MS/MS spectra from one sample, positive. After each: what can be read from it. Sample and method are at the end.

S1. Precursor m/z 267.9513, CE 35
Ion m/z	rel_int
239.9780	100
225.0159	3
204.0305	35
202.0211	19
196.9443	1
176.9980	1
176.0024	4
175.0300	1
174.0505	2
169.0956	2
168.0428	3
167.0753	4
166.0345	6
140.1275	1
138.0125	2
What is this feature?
Likely inorganic or metal-containing ion. A better scan would help confirm this. Retention 3410 s.

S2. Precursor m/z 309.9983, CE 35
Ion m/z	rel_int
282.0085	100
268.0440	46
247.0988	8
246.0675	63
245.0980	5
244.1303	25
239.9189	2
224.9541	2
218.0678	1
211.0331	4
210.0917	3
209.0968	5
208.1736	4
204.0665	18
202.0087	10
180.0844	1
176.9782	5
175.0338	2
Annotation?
Likely inorganic or metal-containing ion. A better scan would help confirm this. Retention 3411 s.

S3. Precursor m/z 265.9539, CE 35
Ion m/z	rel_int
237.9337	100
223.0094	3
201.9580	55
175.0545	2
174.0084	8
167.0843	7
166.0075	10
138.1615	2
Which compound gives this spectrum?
Likely inorganic or metal-containing ion. A better scan would help confirm this. Retention 3411 s.

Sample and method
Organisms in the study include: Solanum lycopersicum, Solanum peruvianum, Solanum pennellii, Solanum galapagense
Acquired on: LTQ-FT (Thermo Fisher Scientific)
Sample: tissue: fruit; organism: Solanum pennellii; cultivar: LA0716
Project: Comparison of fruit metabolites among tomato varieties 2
